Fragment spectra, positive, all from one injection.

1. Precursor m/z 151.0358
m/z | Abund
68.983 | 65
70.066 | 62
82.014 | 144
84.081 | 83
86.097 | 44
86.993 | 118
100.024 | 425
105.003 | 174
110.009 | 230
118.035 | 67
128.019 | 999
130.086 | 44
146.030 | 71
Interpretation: Likely magnesium adduct ion: MgC5H7N2O2+. RT 37 s.

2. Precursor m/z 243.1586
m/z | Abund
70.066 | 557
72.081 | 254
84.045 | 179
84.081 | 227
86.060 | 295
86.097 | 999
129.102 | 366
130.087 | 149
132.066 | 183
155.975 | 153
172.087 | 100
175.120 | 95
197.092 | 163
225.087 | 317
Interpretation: Small ions: 86.097 C5H12N+, 84.081 C5H10N+, 72.081 C4H10N+, 70.066 C4H8N+. Commonly read as 86.097 (leucine or isoleucine immonium), 84.081 (lysine or pipecolate immonium), 70.066 (proline immonium), though other structures fit. RT 53 s.

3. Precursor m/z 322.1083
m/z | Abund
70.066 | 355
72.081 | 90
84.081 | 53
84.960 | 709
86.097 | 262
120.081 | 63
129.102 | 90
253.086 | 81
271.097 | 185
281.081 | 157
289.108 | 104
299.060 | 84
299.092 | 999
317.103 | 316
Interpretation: Likely calcium adduct ion: CaC13H20N3O4+. RT 180 s.

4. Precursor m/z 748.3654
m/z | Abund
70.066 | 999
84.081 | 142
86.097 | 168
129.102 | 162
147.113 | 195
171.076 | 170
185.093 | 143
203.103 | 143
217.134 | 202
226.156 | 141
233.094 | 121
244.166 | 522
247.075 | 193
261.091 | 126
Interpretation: Small ions: 171.076 C7H11N2O3+, 147.113 C6H15N2O2+, 129.102 C6H13N2O+, 86.097 C5H12N+, 70.066 C4H8N+. Commonly read as 86.097 (leucine or isoleucine immonium), 70.066 (proline immonium), though other structures fit. RT 242 s.

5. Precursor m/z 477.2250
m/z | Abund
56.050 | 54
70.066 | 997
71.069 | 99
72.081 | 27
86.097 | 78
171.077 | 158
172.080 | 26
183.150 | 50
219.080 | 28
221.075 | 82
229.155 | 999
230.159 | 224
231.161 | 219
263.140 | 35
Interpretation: Small ions: 171.077 C7H11N2O3+, 86.097 C5H12N+, 70.066 C4H8N+, 56.050 C3H6N+. Commonly read as 70.066 (proline immonium), though other structures fit. RT 260 s.

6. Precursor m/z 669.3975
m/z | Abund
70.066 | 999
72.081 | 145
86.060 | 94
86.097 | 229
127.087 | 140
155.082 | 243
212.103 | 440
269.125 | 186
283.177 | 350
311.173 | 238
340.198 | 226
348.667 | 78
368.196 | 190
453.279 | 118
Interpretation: Small ions: 155.082 C7H11N2O2+, 127.087 C6H11N2O+, 86.097 C5H12N+, 72.081 C4H10N+, 70.066 C4H8N+. Commonly read as 86.097 (leucine or isoleucine immonium), 70.066 (proline immonium), though other structures fit. RT 271 s.

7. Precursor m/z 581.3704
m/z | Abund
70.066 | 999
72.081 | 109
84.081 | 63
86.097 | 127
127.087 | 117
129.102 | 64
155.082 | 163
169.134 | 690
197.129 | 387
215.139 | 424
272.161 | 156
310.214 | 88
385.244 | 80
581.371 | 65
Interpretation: Small ions: 169.134 C9H17N2O+, 155.082 C7H11N2O2+, 127.087 C6H11N2O+, 86.097 C5H12N+, 70.066 C4H8N+. Commonly read as 70.066 (proline immonium), though other structures fit. Ranked ion formulas (unconfirmed): C33H49N4O5+ (92% of fragment height). RT 283 s.

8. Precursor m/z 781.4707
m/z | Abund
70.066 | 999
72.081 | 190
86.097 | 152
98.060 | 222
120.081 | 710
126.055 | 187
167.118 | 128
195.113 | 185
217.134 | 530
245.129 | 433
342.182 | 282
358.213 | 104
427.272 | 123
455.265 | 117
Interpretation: Small ions: 126.055 C6H8NO2+, 120.081 C8H10N+, 98.060 C5H8NO+, 72.081 C4H10N+, 70.066 C4H8N+. Commonly read as 120.081 (phenylalanine immonium), 70.066 (proline immonium), though other structures fit. RT 352 s.

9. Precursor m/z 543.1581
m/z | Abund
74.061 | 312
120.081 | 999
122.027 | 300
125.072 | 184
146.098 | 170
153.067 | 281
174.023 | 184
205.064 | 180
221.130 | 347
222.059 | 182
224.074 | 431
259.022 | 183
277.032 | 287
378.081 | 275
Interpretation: C22H31N4O8S2+; most likely C22H30N4O8S2 as [M+H]+. No structure assigned. RT 407 s.

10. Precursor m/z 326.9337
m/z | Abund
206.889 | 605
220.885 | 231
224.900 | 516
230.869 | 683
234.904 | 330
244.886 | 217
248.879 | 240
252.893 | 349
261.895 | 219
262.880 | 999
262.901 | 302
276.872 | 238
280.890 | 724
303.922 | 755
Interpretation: Likely inorganic or metal-containing ion. RT 844 s.

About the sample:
Organism: E. coli strain K12
MS platform: Q Exactive
Method: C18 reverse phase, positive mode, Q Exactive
Extract: methanol-water (4:1)
Time: 120 h
Medium: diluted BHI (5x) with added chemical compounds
Setting: anaerobic culture
Dataset: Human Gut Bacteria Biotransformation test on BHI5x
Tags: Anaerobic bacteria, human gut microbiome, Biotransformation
